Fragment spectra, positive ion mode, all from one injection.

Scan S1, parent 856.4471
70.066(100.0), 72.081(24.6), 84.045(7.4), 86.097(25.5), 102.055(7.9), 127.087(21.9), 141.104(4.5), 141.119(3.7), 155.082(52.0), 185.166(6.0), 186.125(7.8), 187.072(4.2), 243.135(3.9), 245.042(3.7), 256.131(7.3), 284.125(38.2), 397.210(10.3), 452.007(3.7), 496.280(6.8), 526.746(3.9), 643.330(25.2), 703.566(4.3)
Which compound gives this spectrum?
Likely formula C37H61N9O14 ([M+H]+, ion C37H62N9O14+). A better scan would help confirm this. Confidence 0.88. Eluted at 235 s.
Annotated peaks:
- 186.125 C8H16N3O2+
- 185.166 C10H21N2O+
- 155.082 C7H11N2O2+
- 141.104 C7H13N2O+
- 127.087 C6H11N2O+
- 102.055 C4H8NO2+
- 86.097 C5H12N+
- 84.045 C4H6NO+
- 72.081 C4H10N+
- 70.066 C4H8N+

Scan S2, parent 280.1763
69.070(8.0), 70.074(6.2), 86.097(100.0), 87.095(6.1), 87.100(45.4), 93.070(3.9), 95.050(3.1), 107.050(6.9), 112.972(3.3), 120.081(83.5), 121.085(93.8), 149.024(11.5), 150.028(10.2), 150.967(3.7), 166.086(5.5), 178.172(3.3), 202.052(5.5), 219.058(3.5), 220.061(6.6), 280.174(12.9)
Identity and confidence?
[M+H]+ of C15H22N2O3; a weak lead is H-Ile-Phe, CCC(C)C(N)C(=O)NC(Cc1ccccc1)C(=O)O or something close to it. Class: Carboxylic acids and derivatives. The selected precursor is its M+1 isotope peak. Confidence 0.65. Eluted at 237 s.

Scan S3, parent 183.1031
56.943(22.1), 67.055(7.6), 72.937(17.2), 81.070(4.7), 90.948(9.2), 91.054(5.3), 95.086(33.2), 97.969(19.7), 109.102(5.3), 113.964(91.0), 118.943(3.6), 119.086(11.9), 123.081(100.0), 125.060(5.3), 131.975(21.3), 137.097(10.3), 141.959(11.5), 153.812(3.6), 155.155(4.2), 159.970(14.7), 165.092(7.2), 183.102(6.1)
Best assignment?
Likely formula C10H14O3 ([M+H]+, ion C10H15O3+). Much of the strong signal is not assigned to this ion. Eluted at 240 s.

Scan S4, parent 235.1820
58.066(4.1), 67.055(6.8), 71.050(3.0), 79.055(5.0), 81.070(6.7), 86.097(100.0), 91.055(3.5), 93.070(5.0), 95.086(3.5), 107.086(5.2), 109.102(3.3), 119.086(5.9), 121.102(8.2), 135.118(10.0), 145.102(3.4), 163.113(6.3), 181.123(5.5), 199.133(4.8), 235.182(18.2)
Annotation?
Ion formula probably C14H23N2O+. Class: Carboxylic acids and derivatives. Confidence 0.66. Eluted at 240 s.
Annotated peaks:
- 235.182 C14H23N2O+ precursor
- 163.113 C11H15O+ loss of C3H8N2
- 135.118 C10H15+
- 121.102 C9H13+
- 119.086 C9H11+
- 107.086 C8H11+
- 93.070 C7H9+
- 86.097 C5H12N+
- 81.070 C6H9+
- 79.055 C6H7+
- 67.055 C5H7+
- 58.066 C3H8N+

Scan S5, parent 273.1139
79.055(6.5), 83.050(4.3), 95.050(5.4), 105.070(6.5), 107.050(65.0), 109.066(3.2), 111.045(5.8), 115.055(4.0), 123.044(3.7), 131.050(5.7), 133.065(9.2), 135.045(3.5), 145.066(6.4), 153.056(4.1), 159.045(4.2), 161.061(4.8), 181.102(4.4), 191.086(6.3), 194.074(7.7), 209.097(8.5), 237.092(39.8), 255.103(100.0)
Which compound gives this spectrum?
Likely formula C16H16O4 ([M+H]+, ion C16H17O4+). A better scan would help confirm this. Confidence 0.85. Eluted at 243 s.
Annotated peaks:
- 255.103 C16H15O3+ loss of H2O
- 237.092 C16H13O2+ loss of 2 H2O
- 209.097 C15H13O+ loss of CH2O2 + H2O
- 191.086 C15H11+ loss of CH6O4
- 181.102 C14H13+ loss of C2H4O4
- 161.061 C10H9O2+
- 159.045 C10H7O2+
- 153.056 C8H9O3+
- 145.066 C10H9O+
- 133.065 C9H9O+
- 131.050 C9H7O+
- 115.055 C9H7+
- 111.045 C6H7O2+
- 107.050 C7H7O+
- 105.070 C8H9+
- 95.050 C6H7O+
- 83.050 C5H7O+
- 79.055 C6H7+

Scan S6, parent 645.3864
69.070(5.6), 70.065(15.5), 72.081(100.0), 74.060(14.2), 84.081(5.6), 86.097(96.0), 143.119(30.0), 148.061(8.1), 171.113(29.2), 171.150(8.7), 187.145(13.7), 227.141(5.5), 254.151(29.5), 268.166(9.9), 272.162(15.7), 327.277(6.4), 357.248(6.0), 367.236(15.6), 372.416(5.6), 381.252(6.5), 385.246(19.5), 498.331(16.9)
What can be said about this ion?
Likely formula C29H52N6O10 ([M+H]+, ion C29H53N6O10+). Confidence 0.76. Eluted at 243 s.
Annotated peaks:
- 327.277 C17H35N4O2+
- 272.162 C12H22N3O4+
- 268.166 C13H22N3O3+
- 254.151 C12H20N3O3+
- 227.141 C11H19N2O3+
- 187.145 C9H19N2O2+
- 171.150 C9H19N2O+
- 171.113 C8H15N2O2+
- 143.119 C7H15N2O+
- 86.097 C5H12N+
- 84.081 C5H10N+
- 74.060 C3H8NO+
- 72.081 C4H10N+
- 70.065 C4H8N+
- 69.070 C5H9+

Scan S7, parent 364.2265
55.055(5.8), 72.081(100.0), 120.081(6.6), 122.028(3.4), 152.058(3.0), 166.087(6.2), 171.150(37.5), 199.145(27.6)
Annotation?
Likely formula C19H29N3O4 ([M+H]+, ion C19H30N3O4+). A better scan would help confirm this. Confidence 0.79. Eluted at 248 s.
Annotated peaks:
- 199.145 C10H19N2O2+
- 171.150 C9H19N2O+
- 166.087 C9H12NO2+
- 120.081 C8H10N+
- 72.081 C4H10N+
- 55.055 C4H7+
Chance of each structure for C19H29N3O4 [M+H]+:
- Val-Val-Phe, CC(C)C(N)C(=O)NC(C(=O)NC(Cc1ccccc1)C(=O)O)C(C)C (45%)
- other (55%)

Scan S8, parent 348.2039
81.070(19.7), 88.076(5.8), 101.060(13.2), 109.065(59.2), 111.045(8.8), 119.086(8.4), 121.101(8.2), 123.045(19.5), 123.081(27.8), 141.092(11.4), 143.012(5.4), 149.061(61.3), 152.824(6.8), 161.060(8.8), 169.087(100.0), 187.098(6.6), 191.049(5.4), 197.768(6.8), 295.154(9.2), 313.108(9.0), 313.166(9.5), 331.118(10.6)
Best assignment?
Ion formula probably C16H30NO7+. Confidence 0.72. Eluted at 254 s.
Annotated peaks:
- 313.166 C16H25O6+ loss of H2O + NH3
- 295.154 C16H23O5+ loss of 2 H2O + NH3
- 187.098 C9H15O4+
- 169.087 C9H13O3+
- 161.060 C10H9O2+
- 149.061 C9H9O2+
- 141.092 C8H13O2+
- 123.081 C8H11O+
- 123.045 C7H7O2+
- 121.101 C9H13+
- 119.086 C9H11+
- 111.045 C6H7O2+
- 109.065 C7H9O+
- 101.060 C5H9O2+
- 81.070 C6H9+

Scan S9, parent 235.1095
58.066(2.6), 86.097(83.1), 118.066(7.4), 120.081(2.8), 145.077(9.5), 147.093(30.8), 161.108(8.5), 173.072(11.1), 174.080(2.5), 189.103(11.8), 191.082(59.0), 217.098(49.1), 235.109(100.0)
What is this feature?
Ion formula C12H15N2O3+; adduct and structure open. A better scan would help confirm this. Confidence 0.98. Eluted at 255 s.
Annotated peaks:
- 235.109 C12H15N2O3+ precursor
- 217.098 C12H13N2O2+ loss of H2O
- 191.082 C10H11N2O2+ loss of C2H4O
- 189.103 C11H13N2O+ loss of CH2O2
- 173.072 C10H9N2O+ loss of C2H6O2
- 161.108 C10H13N2+ loss of C2H2O3
- 147.093 C9H11N2+ loss of C3H4O3
- 145.077 C9H9N2+ loss of C3H6O3
- 118.066 C8H8N+

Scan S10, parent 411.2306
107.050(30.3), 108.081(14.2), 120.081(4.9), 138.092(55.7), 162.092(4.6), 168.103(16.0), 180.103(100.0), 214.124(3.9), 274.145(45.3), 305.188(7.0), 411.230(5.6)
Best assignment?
Likely formula C24H30N2O4 ([M+H]+, ion C24H31N2O4+). Confidence 0.89. Eluted at 258 s.
Annotated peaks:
- 411.230 C24H31N2O4+ precursor
- 305.188 C17H25N2O3+
- 274.145 C16H20NO3+
- 180.103 C10H14NO2+
- 168.103 C9H14NO2+
- 162.092 C10H12NO+
- 138.092 C8H12NO+
- 120.081 C8H10N+
- 108.081 C7H10N+
- 107.050 C7H7O+

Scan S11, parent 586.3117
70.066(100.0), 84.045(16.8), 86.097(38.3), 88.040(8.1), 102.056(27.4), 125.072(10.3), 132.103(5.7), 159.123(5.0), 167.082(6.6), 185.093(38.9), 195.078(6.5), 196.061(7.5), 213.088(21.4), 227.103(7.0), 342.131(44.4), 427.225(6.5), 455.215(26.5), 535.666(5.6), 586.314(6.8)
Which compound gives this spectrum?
[M+H]+ of C26H43N5O10; a weak lead is CCC(C)C(NC(=O)C(CC(=O)O)NC(=O)C(NC(=O)C1CCCN1C(=O)C(N)CCC(=O)O)C(C)CC)C(=O)O or something close to it. Class: Polypeptides. Confidence 0.52. Eluted at 259 s.
Annotated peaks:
- 586.314 C26H44N5O10+ precursor
- 342.131 C14H20N3O7+
- 227.103 C10H15N2O4+
- 213.088 C9H13N2O4+
- 195.078 C9H11N2O3+
- 185.093 C8H13N2O3+
- 167.082 C8H11N2O2+
- 132.103 C6H14NO2+
- 125.072 C6H9N2O+
- 102.056 C4H8NO2+
- 88.040 C3H6NO2+
- 86.097 C5H12N+
- 84.045 C4H6NO+
- 70.066 C4H8N+

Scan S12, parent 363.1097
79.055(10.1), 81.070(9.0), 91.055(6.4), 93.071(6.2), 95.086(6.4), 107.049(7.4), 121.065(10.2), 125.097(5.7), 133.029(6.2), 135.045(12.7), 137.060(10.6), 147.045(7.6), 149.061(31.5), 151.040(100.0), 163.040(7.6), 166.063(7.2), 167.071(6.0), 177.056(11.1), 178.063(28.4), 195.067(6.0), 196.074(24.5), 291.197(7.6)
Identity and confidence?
Likely formula C18H18O8 ([M+H]+, ion C18H19O8+). Confidence 0.85. Eluted at 262 s.
Annotated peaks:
- 195.067 C10H11O4+
- 177.056 C10H9O3+
- 167.071 C9H11O3+
- 163.040 C9H7O3+
- 151.040 C8H7O3+
- 149.061 C9H9O2+
- 147.045 C9H7O2+
- 137.060 C8H9O2+
- 135.045 C8H7O2+
- 133.029 C8H5O2+
- 125.097 C8H13O+
- 121.065 C8H9O+
- 107.049 C7H7O+
- 95.086 C7H11+
- 93.071 C7H9+
- 91.055 C7H7+
- 81.070 C6H9+
- 79.055 C6H7+
Chance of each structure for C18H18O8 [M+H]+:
- COc1cc(C(=O)C(CO)Oc2ccc(C(=O)O)cc2OC)ccc1O (in silico) (18%)
- other (82%)

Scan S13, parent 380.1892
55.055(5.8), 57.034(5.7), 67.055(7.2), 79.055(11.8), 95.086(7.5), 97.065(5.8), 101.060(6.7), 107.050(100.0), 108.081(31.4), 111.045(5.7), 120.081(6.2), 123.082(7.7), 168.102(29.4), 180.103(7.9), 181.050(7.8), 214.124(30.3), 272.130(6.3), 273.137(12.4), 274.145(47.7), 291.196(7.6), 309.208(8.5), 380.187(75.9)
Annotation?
Fragments with one fitting formula: 95.086 C7H11+, 79.055 C6H7+, 57.034 C3H5O+, 55.055 C4H7+. Formula candidates: C23H26NO4+ 0.31; C20H30NO4S+ 0.15. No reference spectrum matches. Eluted at 267 s.

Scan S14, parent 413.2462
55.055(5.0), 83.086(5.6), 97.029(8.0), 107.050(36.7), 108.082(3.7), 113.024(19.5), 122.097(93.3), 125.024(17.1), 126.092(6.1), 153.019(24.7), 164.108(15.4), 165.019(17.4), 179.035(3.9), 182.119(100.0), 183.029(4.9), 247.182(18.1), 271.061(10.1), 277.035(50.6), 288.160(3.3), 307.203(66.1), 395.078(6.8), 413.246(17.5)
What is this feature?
Ion formula probably C24H33N2O4+. Confidence 0.65. Eluted at 270 s.
Annotated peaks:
- 413.246 C24H33N2O4+ precursor
- 307.203 C17H27N2O3+
- 247.182 C15H23N2O+
- 182.119 C10H16NO2+
- 165.019 C8H5O4+
- 164.108 C10H14NO+
- 153.019 C7H5O4+
- 126.092 C7H12NO+
- 125.024 C6H5O3+
- 122.097 C8H12N+
- 113.024 C5H5O3+
- 107.050 C7H7O+
- 97.029 C5H5O2+
- 83.086 C6H11+
- 55.055 C4H7+

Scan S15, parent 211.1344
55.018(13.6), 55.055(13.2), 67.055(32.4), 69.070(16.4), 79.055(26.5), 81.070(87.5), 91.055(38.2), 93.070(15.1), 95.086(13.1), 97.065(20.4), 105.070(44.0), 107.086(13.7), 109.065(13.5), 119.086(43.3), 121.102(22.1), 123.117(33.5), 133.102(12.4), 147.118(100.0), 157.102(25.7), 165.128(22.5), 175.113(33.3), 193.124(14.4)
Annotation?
Ion formula C12H19O3+; adduct and structure open. A better scan would help confirm this. Confidence 0.98. Eluted at 278 s.
Annotated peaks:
- 193.124 C12H17O2+ loss of H2O
- 175.113 C12H15O+ loss of 2 H2O
- 165.128 C11H17O+ loss of CH2O2
- 157.102 C12H13+ loss of 3 H2O
- 147.118 C11H15+ loss of CH2O2 + H2O
- 133.102 C10H13+ loss of C2H6O3
- 123.117 C9H15+ loss of C3H4O3
- 121.102 C9H13+ loss of C3H6O3
- 119.086 C9H11+ loss of C3H8O3
- 109.065 C7H9O+
- 107.086 C8H11+
- 105.070 C8H9+
- 97.065 C6H9O+
- 95.086 C7H11+
- 93.070 C7H9+
- 91.055 C7H7+
- 81.070 C6H9+
- 79.055 C6H7+
- 69.070 C5H9+
- 67.055 C5H7+
- 55.055 C4H7+
- 55.018 C3H3O+

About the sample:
Species: Mus musculus
Instrument: Q Exactive
Title: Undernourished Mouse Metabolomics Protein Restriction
